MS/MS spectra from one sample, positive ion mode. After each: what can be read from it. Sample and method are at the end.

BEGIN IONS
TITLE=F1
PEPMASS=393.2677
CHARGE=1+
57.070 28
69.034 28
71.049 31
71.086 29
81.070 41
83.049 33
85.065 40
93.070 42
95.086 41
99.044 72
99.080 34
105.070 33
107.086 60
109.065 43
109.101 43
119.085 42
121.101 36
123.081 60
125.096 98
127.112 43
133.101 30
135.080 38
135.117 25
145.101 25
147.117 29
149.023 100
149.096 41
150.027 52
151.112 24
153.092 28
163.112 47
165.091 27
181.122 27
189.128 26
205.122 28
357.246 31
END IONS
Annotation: Losses from the precursor: 2 H2O to 357.246. Formula candidates: C20H41O5S+ 0.64. If right, neutral C20H40O5S, [M+H]+. Assuming C20H41O5S+: assigned ions: 357.246 C20H37O3S+, 205.122 C13H17O2+, 189.128 C13H17O+, 181.122 C11H17O2+, 165.091 C10H13O2+, 163.112 C11H15O+, 153.092 C9H13O2+, 151.112 C10H15O+, 149.096 C10H13O+, 147.117 C11H15+, 145.101 C11H13+, 135.117 C10H15+, 135.080 C9H11O+, 127.112 C8H15O+, 119.085 C9H11+, 109.101 C8H13+, 109.065 C7H9O+, 107.086 C8H11+, 105.070 C8H9+, 99.080 C6H11O+, 99.044 C5H7O2+, 95.086 C7H11+, 93.070 C7H9+, 85.065 C5H9O+, 83.049 C5H7O+, 81.070 C6H9+, 71.086 C5H11+, 71.049 C4H7O+, 69.034 C4H5O+, 57.070 C4H9+. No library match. RT = 4.3 min

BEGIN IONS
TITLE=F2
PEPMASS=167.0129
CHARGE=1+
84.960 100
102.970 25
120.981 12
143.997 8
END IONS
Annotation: Reads as inorganic or metal-containing ion. (p = 0.80). RT = 4.3 min

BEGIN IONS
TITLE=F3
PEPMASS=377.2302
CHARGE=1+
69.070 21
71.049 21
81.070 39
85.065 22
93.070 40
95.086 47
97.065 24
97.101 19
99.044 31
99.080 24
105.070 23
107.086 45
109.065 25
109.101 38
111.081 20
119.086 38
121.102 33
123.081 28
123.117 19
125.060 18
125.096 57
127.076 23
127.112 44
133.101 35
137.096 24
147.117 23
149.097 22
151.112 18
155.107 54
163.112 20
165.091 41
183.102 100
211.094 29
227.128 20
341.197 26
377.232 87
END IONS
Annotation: Tentative composition C22H33O5+. A better scan would help confirm this. (p = 0.51). RT = 4.3 min.
Fragment ions: m/z 377.232 C22H33O5+ precursor | m/z 227.128 C12H19O4+ loss of C10H14O | m/z 183.102 C10H15O3+ loss of C12H18O2 | m/z 165.091 C10H13O2+ | m/z 163.112 C11H15O+ | m/z 155.107 C9H15O2+ | m/z 151.112 C10H15O+ | m/z 149.097 C10H13O+ | m/z 147.117 C11H15+ | m/z 137.096 C9H13O+ | m/z 127.112 C8H15O+ | m/z 127.076 C7H11O2+ | m/z 125.060 C7H9O2+ | m/z 123.117 C9H15+ | m/z 119.086 C9H11+ | m/z 111.081 C7H11O+ | m/z 109.101 C8H13+ | m/z 109.065 C7H9O+ | m/z 107.086 C8H11+ | m/z 105.070 C8H9+ | m/z 99.080 C6H11O+ | m/z 99.044 C5H7O2+ | m/z 97.101 C7H13+ | m/z 97.065 C6H9O+ | m/z 95.086 C7H11+ | m/z 93.070 C7H9+ | m/z 85.065 C5H9O+ | m/z 81.070 C6H9+ | m/z 71.049 C4H7O+ | m/z 69.070 C5H9+

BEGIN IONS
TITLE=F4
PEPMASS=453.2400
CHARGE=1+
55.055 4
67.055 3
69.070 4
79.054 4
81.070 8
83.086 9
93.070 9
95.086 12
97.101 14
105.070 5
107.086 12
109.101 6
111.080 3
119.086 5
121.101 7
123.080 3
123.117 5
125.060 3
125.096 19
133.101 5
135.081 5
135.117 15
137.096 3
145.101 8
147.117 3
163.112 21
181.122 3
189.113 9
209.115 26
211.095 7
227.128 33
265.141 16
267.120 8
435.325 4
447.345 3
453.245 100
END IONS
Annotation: Low-mass fragments fit 147.117 C11H15+, 145.101 C11H13+, 135.117 C10H15+, 123.117 C9H15+, 119.086 C9H11+, 109.101 C8H13+, 107.086 C8H11+, 105.070 C8H9+, 97.101 C7H13+, 95.086 C7H11+, 93.070 C7H9+, 83.086 C6H11+, 81.070 C6H9+, 79.054 C6H7+, 69.070 C5H9+, 67.055 C5H7+, 55.055 C4H7+. No confident formula. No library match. RT = 4.3 min

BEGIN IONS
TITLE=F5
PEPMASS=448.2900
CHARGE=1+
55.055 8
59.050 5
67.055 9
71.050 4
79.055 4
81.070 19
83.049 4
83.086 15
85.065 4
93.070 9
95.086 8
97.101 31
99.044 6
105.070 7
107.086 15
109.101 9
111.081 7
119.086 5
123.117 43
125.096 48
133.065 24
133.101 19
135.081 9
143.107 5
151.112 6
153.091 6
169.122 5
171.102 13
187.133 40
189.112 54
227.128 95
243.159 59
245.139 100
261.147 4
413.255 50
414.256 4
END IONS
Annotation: Tentative composition C22H42NO8+. RT = 4.3 min.
Fragment ions: m/z 413.255 C22H37O7+ loss of H2O + NH3 | m/z 245.139 C12H21O5+ | m/z 243.159 C13H23O4+ | m/z 227.128 C12H19O4+ | m/z 189.112 C9H17O4+ | m/z 187.133 C10H19O3+ | m/z 171.102 C9H15O3+ | m/z 169.122 C10H17O2+ | m/z 153.091 C9H13O2+ | m/z 151.112 C10H15O+ | m/z 143.107 C8H15O2+ | m/z 135.081 C9H11O+ | m/z 133.065 C9H9O+ | m/z 123.117 C9H15+ | m/z 119.086 C9H11+ | m/z 111.081 C7H11O+ | m/z 109.101 C8H13+ | m/z 107.086 C8H11+ | m/z 105.070 C8H9+ | m/z 99.044 C5H7O2+ | m/z 97.101 C7H13+ | m/z 95.086 C7H11+ | m/z 93.070 C7H9+ | m/z 85.065 C5H9O+ | m/z 83.086 C6H11+ | m/z 83.049 C5H7O+ | m/z 81.070 C6H9+ | m/z 79.055 C6H7+ | m/z 71.050 C4H7O+ | m/z 67.055 C5H7+ | m/z 59.050 C3H7O+ | m/z 55.055 C4H7+

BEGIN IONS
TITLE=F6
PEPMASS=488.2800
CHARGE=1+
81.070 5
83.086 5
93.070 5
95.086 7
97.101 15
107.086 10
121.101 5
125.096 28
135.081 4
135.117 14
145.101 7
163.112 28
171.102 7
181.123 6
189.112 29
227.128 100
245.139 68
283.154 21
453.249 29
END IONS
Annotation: Low-mass fragments fit 163.112 C11H15O+, 145.101 C11H13+, 135.117 C10H15+, 107.086 C8H11+, 97.101 C7H13+, 95.086 C7H11+, 93.070 C7H9+, 83.086 C6H11+, 81.070 C6H9+. No confident formula. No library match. RT = 4.4 min

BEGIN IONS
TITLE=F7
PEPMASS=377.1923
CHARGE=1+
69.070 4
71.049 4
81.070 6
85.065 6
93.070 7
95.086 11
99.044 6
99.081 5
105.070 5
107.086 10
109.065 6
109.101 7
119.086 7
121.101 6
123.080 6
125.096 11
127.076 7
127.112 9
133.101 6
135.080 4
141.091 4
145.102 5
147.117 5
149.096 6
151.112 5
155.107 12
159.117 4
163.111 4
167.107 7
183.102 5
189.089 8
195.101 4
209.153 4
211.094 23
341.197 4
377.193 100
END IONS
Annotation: Tentative composition C19H30NaO6+. Another ion of the same compound would help confirm this. (p = 0.84). RT = 4.4 min.
Fragment ions: m/z 377.193 C19H30NaO6+ precursor | m/z 341.197 C18H29O6+ loss of CHNa | m/z 211.094 C9H16NaO4+ loss of C10H14O2 | m/z 209.153 C13H21O2+ loss of C6H9NaO4 | m/z 195.101 C11H15O3+ loss of C8H15NaO3 | m/z 189.089 C10H14NaO2+ loss of C9H16O4 | m/z 183.102 C10H15O3+ loss of C9H15NaO3 | m/z 167.107 C10H15O2+ | m/z 163.111 C11H15O+ | m/z 159.117 C12H15+ | m/z 155.107 C9H15O2+ | m/z 151.112 C10H15O+ | m/z 149.096 C10H13O+ | m/z 147.117 C11H15+ | m/z 145.102 C11H13+ | m/z 141.091 C8H13O2+ | m/z 135.080 C9H11O+ | m/z 127.112 C8H15O+ | m/z 127.076 C7H11O2+ | m/z 119.086 C9H11+ | m/z 109.101 C8H13+ | m/z 109.065 C7H9O+ | m/z 107.086 C8H11+ | m/z 105.070 C8H9+ | m/z 99.081 C6H11O+ | m/z 99.044 C5H7O2+ | m/z 95.086 C7H11+ | m/z 93.070 C7H9+ | m/z 85.065 C5H9O+ | m/z 81.070 C6H9+ | m/z 71.049 C4H7O+ | m/z 69.070 C5H9+

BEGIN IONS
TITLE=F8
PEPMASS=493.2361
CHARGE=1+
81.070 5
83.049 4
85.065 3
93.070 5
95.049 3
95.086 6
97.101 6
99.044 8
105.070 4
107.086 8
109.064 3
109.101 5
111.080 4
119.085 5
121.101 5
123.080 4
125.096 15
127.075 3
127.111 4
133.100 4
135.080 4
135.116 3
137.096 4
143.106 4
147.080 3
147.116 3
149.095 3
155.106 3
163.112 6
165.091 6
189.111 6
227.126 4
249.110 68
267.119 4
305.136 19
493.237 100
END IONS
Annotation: Low-mass fragments fit 119.085 C9H11+, 109.101 C8H13+, 107.086 C8H11+, 105.070 C8H9+, 99.044 C5H7O2+, 97.101 C7H13+, 95.086 C7H11+, 93.070 C7H9+, 81.070 C6H9+. No confident formula. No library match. RT = 4.4 min

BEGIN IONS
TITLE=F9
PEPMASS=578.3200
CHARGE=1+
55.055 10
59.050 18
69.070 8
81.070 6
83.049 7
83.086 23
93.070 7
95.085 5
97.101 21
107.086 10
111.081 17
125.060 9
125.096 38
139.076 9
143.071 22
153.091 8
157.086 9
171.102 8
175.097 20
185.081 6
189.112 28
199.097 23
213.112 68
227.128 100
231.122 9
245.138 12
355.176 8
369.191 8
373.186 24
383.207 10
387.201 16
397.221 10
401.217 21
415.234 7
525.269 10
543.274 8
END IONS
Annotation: Tentative composition C27H48NO12+. RT = 4.4 min.
Fragment ions: m/z 525.269 C27H41O10+ loss of 2 H2O + NH3 | m/z 415.234 C21H35O8+ loss of C6H13NO4 | m/z 401.217 C20H33O8+ loss of C7H15NO4 | m/z 397.221 C21H33O7+ loss of C6H15NO5 | m/z 387.201 C19H31O8+ loss of C8H17NO4 | m/z 383.207 C20H31O7+ loss of C7H17NO5 | m/z 373.186 C18H29O8+ | m/z 369.191 C19H29O7+ | m/z 355.176 C18H27O7+ | m/z 245.138 C12H21O5+ | m/z 231.122 C11H19O5+ | m/z 227.128 C12H19O4+ | m/z 213.112 C11H17O4+ | m/z 199.097 C10H15O4+ | m/z 189.112 C9H17O4+ | m/z 185.081 C9H13O4+ | m/z 175.097 C8H15O4+ | m/z 171.102 C9H15O3+ | m/z 157.086 C8H13O3+ | m/z 153.091 C9H13O2+ | m/z 143.071 C7H11O3+ | m/z 139.076 C8H11O2+ | m/z 125.060 C7H9O2+ | m/z 111.081 C7H11O+ | m/z 107.086 C8H11+ | m/z 97.101 C7H13+ | m/z 95.085 C7H11+ | m/z 93.070 C7H9+ | m/z 83.086 C6H11+ | m/z 83.049 C5H7O+ | m/z 81.070 C6H9+ | m/z 69.070 C5H9+ | m/z 59.050 C3H7O+ | m/z 55.055 C4H7+

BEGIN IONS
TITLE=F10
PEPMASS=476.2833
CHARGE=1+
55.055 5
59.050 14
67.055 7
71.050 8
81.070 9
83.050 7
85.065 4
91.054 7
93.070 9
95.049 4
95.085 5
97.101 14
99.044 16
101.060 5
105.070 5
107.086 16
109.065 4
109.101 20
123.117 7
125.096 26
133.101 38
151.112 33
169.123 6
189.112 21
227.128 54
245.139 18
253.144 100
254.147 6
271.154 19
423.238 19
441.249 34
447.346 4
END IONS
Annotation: C23H42NO9+; most likely C23H38O9 as [M+NH4]+. No structure assigned. A better scan would help confirm this. (p = 0.71). RT = 4.4 min.
Fragment ions: m/z 441.249 C23H37O8+ loss of H2O + NH3 | m/z 423.238 C23H35O7+ loss of 2 H2O + NH3 | m/z 271.154 C14H23O5+ | m/z 253.144 C14H21O4+ | m/z 245.139 C12H21O5+ | m/z 227.128 C12H19O4+ | m/z 189.112 C9H17O4+ | m/z 169.123 C10H17O2+ | m/z 151.112 C10H15O+ | m/z 123.117 C9H15+ | m/z 109.101 C8H13+ | m/z 109.065 C7H9O+ | m/z 107.086 C8H11+ | m/z 105.070 C8H9+ | m/z 101.060 C5H9O2+ | m/z 99.044 C5H7O2+ | m/z 97.101 C7H13+ | m/z 95.085 C7H11+ | m/z 95.049 C6H7O+ | m/z 93.070 C7H9+ | m/z 91.054 C7H7+ | m/z 85.065 C5H9O+ | m/z 83.050 C5H7O+ | m/z 81.070 C6H9+ | m/z 71.050 C4H7O+ | m/z 67.055 C5H7+ | m/z 59.050 C3H7O+ | m/z 55.055 C4H7+

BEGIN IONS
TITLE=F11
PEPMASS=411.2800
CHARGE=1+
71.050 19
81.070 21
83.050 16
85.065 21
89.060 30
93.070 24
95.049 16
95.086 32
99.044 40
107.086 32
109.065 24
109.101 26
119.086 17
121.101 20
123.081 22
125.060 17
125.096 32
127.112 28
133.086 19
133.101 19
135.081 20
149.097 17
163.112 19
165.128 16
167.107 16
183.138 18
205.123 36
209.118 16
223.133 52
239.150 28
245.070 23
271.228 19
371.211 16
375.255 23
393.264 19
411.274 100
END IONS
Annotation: Low-mass fragments fit 149.097 C10H13O+, 135.081 C9H11O+, 127.112 C8H15O+, 119.086 C9H11+, 109.101 C8H13+, 107.086 C8H11+, 95.086 C7H11+, 95.049 C6H7O+, 93.070 C7H9+, 89.060 C4H9O2+, 85.065 C5H9O+, 83.050 C5H7O+, 81.070 C6H9+, 71.050 C4H7O+. Often a marker: 89.060 (polyethylene glycol unit); isomers are possible. No confident formula. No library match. RT = 4.4 min

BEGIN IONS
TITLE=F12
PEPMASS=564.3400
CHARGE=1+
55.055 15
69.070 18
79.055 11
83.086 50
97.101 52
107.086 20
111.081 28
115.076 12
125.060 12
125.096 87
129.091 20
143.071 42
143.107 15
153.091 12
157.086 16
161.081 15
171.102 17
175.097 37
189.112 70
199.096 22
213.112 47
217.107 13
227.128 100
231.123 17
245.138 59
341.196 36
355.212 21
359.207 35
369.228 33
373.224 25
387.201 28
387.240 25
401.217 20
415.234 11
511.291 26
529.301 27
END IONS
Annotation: Tentative composition C27H50NO11+. RT = 4.4 min.
Fragment ions: m/z 529.301 C27H45O10+ loss of H2O + NH3 | m/z 511.291 C27H43O9+ loss of 2 H2O + NH3 | m/z 415.234 C21H35O8+ loss of C6H15NO3 | m/z 401.217 C20H33O8+ loss of C7H17NO3 | m/z 387.240 C20H35O7+ loss of C7H15NO4 | m/z 387.201 C19H31O8+ loss of C8H19NO3 | m/z 373.224 C19H33O7+ loss of C8H17NO4 | m/z 369.228 C20H33O6+ loss of C7H17NO5 | m/z 359.207 C18H31O7+ | m/z 355.212 C19H31O6+ | m/z 341.196 C18H29O6+ | m/z 245.138 C12H21O5+ | m/z 231.123 C11H19O5+ | m/z 227.128 C12H19O4+ | m/z 217.107 C10H17O5+ | m/z 213.112 C11H17O4+ | m/z 199.096 C10H15O4+ | m/z 189.112 C9H17O4+ | m/z 175.097 C8H15O4+ | m/z 171.102 C9H15O3+ | m/z 161.081 C7H13O4+ | m/z 157.086 C8H13O3+ | m/z 153.091 C9H13O2+ | m/z 143.107 C8H15O2+ | m/z 143.071 C7H11O3+ | m/z 129.091 C7H13O2+ | m/z 125.060 C7H9O2+ | m/z 115.076 C6H11O2+ | m/z 111.081 C7H11O+ | m/z 107.086 C8H11+ | m/z 97.101 C7H13+ | m/z 83.086 C6H11+ | m/z 79.055 C6H7+ | m/z 69.070 C5H9+ | m/z 55.055 C4H7+

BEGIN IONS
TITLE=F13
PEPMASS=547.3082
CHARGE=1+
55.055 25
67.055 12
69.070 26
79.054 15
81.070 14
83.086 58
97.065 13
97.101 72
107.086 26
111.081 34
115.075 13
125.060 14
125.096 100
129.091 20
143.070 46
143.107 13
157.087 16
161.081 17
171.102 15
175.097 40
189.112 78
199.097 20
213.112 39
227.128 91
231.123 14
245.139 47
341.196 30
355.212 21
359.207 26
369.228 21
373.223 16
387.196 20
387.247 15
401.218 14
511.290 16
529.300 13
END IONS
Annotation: Tentative composition C27H47O11+. RT = 4.4 min.
Fragment ions: m/z 529.300 C27H45O10+ loss of H2O | m/z 511.290 C27H43O9+ loss of 2 H2O | m/z 401.218 C20H33O8+ loss of C7H14O3 | m/z 373.223 C19H33O7+ loss of C8H14O4 | m/z 369.228 C20H33O6+ loss of C7H14O5 | m/z 359.207 C18H31O7+ loss of C9H16O4 | m/z 355.212 C19H31O6+ loss of C8H16O5 | m/z 341.196 C18H29O6+ | m/z 245.139 C12H21O5+ | m/z 231.123 C11H19O5+ | m/z 227.128 C12H19O4+ | m/z 213.112 C11H17O4+ | m/z 199.097 C10H15O4+ | m/z 189.112 C9H17O4+ | m/z 175.097 C8H15O4+ | m/z 171.102 C9H15O3+ | m/z 161.081 C7H13O4+ | m/z 157.087 C8H13O3+ | m/z 143.107 C8H15O2+ | m/z 143.070 C7H11O3+ | m/z 129.091 C7H13O2+ | m/z 125.060 C7H9O2+ | m/z 115.075 C6H11O2+ | m/z 111.081 C7H11O+ | m/z 107.086 C8H11+ | m/z 97.101 C7H13+ | m/z 97.065 C6H9O+ | m/z 83.086 C6H11+ | m/z 81.070 C6H9+ | m/z 79.054 C6H7+ | m/z 69.070 C5H9+ | m/z 67.055 C5H7+ | m/z 55.055 C4H7+

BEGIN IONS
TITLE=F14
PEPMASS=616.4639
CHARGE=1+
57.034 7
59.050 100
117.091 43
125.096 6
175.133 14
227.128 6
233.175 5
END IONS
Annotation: [M+NH4]+ of C30H62O11, probably PPG (10), CC(O)COC(C)COC(C)COC(C)COC(C)COC(C)COC(C)COC(C)COC(C)COC(C)CO. (p = 0.79). RT = 4.4 min.
Fragment ions: m/z 233.175 C12H25O4+ | m/z 227.128 C12H19O4+ | m/z 175.133 C9H19O3+ | m/z 117.091 C6H13O2+ | m/z 59.050 C3H7O+ | m/z 57.034 C3H5O+
Chance of each structure for C30H62O11 [M+NH4]+: PPG (10), CC(O)COC(C)COC(C)COC(C)COC(C)COC(C)COC(C)COC(C)COC(C)COC(C)CO, p=0.79 | CC(O)COC(C)COC(C)COC(C)COC(C)COCC(C)OCC(C)OCC(C)OCC(C)OCC(C)O, p=0.06 | something else, p=0.15

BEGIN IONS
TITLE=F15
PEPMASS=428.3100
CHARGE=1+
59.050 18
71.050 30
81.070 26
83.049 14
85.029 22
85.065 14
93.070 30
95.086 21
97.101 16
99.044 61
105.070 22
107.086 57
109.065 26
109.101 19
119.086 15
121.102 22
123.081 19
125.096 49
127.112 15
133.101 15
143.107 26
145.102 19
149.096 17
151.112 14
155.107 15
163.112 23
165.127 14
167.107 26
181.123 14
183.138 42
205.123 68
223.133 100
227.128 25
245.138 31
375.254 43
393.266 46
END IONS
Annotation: Low-mass fragments fit 163.112 C11H15O+, 155.107 C9H15O2+, 151.112 C10H15O+, 145.102 C11H13+, 143.107 C8H15O2+, 119.086 C9H11+, 109.101 C8H13+, 109.065 C7H9O+, 107.086 C8H11+, 105.070 C8H9+, 99.044 C5H7O2+, 97.101 C7H13+, 95.086 C7H11+, 93.070 C7H9+, 85.065 C5H9O+, 85.029 C4H5O2+, 81.070 C6H9+, 71.050 C4H7O+, 59.050 C3H7O+. No confident formula. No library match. RT = 4.4 min

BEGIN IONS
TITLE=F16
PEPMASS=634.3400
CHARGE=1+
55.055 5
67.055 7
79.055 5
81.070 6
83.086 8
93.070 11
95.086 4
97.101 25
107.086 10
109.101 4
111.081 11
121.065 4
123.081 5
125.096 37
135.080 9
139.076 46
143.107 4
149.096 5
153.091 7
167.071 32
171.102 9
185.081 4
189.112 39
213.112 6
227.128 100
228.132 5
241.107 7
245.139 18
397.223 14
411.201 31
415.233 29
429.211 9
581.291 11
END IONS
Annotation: Tentative composition C30H52NO13+. (p = 0.69). RT = 4.5 min.
Fragment ions: m/z 429.211 C21H33O9+ | m/z 415.233 C21H35O8+ | m/z 411.201 C21H31O8+ | m/z 397.223 C21H33O7+ | m/z 245.139 C12H21O5+ | m/z 241.107 C12H17O5+ | m/z 227.128 C12H19O4+ | m/z 213.112 C11H17O4+ | m/z 189.112 C9H17O4+ | m/z 185.081 C9H13O4+ | m/z 171.102 C9H15O3+ | m/z 167.071 C9H11O3+ | m/z 153.091 C9H13O2+ | m/z 149.096 C10H13O+ | m/z 143.107 C8H15O2+ | m/z 139.076 C8H11O2+ | m/z 135.080 C9H11O+ | m/z 121.065 C8H9O+ | m/z 111.081 C7H11O+ | m/z 109.101 C8H13+ | m/z 107.086 C8H11+ | m/z 97.101 C7H13+ | m/z 95.086 C7H11+ | m/z 93.070 C7H9+ | m/z 83.086 C6H11+ | m/z 81.070 C6H9+ | m/z 79.055 C6H7+ | m/z 67.055 C5H7+ | m/z 55.055 C4H7+

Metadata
Organism: Homo sapiens
Mass spectrometer: Q Exactive
Preparation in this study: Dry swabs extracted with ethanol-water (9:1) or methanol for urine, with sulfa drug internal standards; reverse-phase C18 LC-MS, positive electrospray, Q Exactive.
Extract: ethanol-water (9:1)
Method: C18 positive ESI, Q Exactive
Clinical group: healthy
Material: vagina
Project: Amerindians UrbanizationGradient
Accession: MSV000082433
